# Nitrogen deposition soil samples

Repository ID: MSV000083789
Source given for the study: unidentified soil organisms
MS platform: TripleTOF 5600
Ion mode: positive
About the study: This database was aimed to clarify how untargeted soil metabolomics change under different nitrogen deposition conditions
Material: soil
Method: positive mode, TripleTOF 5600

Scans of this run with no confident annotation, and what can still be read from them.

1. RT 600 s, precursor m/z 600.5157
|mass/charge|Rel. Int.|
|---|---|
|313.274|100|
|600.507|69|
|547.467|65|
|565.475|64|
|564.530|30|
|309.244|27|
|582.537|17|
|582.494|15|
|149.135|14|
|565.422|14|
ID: Not annotated.

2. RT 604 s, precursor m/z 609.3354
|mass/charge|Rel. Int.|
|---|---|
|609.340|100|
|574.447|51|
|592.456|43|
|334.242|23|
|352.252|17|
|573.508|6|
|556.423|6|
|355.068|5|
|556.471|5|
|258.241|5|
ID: The ion is C34H50NaO8+. This ion alone may not settle the call. Some main peaks are unassigned, so the spectrum may be mixed.

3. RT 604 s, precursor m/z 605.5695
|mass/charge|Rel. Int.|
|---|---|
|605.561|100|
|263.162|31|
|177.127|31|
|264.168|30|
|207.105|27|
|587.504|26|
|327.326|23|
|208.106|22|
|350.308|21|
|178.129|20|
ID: No annotation.

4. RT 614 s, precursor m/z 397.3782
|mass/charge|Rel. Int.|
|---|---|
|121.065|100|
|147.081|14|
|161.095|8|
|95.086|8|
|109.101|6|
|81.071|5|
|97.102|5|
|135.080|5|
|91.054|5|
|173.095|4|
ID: Fragments with one fitting formula: 95.086 C7H11+, 81.071 C6H9+. Formula candidates: C24H49N2O2+ 0.34.

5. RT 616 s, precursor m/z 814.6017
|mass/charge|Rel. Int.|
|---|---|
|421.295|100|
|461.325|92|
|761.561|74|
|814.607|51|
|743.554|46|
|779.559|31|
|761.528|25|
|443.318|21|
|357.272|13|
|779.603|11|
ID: Not annotated.

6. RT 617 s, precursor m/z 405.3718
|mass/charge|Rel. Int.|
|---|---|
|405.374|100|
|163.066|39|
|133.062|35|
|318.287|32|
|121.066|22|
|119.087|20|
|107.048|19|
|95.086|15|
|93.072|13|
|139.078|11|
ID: Fragments with one fitting formula: 121.066 C8H9O+, 119.087 C9H11+, 95.086 C7H11+.

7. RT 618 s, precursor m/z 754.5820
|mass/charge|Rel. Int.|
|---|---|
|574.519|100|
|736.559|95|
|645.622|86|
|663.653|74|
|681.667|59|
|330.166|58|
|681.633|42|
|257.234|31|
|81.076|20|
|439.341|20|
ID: Tentatively the lipid HexCer 37:3;O3 (C43H79NO9, [M+H]+).

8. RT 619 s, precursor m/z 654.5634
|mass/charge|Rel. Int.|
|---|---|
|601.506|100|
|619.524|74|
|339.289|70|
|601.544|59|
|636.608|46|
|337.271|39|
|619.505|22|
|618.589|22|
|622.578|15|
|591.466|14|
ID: The ion is C39H76NO6+. This scan alone may not settle the call.

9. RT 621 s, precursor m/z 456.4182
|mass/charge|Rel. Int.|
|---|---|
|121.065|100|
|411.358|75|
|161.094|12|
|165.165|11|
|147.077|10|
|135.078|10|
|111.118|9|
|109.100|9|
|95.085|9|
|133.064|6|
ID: Best ion formula, uncertain: C31H54NO+. This scan alone may not settle the call.
Peaks: m/z 165.165 C12H21+; m/z 133.064 C9H9O+; m/z 121.065 C8H9O+; m/z 111.118 C8H15+; m/z 95.085 C7H11+

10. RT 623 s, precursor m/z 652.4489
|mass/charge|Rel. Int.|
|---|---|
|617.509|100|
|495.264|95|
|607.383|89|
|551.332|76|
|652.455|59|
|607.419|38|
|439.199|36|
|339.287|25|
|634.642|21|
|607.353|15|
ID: No confident match or formula.

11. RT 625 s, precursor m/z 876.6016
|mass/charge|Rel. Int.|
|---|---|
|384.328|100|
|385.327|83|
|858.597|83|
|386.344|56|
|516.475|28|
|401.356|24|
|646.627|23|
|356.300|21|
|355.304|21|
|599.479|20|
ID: Precursor loses H2O to 858.597.

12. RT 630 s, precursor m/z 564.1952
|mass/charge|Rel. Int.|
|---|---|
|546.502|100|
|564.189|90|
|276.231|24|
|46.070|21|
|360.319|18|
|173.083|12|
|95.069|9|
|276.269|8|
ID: Reads as siloxane background ion. This scan alone may not settle the call.

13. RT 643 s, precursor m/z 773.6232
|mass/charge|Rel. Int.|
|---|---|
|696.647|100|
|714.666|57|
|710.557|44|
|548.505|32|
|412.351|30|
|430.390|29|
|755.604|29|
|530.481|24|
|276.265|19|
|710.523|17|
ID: No confident match or formula.

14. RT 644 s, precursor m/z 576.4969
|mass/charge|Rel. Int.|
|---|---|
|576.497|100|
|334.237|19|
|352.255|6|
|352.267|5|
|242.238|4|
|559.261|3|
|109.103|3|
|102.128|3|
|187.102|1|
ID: Probably Cer 34:1;O3, C34H67NO4, as [M+Na]+. This ion alone may not settle the call.
Peaks: m/z 576.497 C34H67NNaO4+ (precursor); m/z 334.237 C18H33NNaO3+; m/z 102.128 C6H16N+

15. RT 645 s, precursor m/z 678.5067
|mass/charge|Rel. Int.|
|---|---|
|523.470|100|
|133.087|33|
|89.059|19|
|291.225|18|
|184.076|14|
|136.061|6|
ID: Best ion formula, uncertain: C36H73NO8P+. Likely class: Glycerophospholipids.
Candidates for C36H72NO8P [M+H]+, with the chance of each: CCCCCCCCCCCCCCC(=O)OCC(COP(=O)(O)OCCNC)OC(=O)CCCCCCCCCCCCCC (0.12); CCCCCCCCCCCCCCCC(=O)OC(COC(=O)CCCCCCCCCCCCC)COP(=O)(O)OCCNC (0.05); CCCCCCCCCCCCCCCC(=O)OCC(COP(=O)(O)OCCNC)OC(=O)CCCCCCCCCCCCC (0.04); something else (0.79)
Peaks: m/z 523.470 C33H63O4+; m/z 184.076 C12H10NO+; m/z 136.061 C4H10NO4+
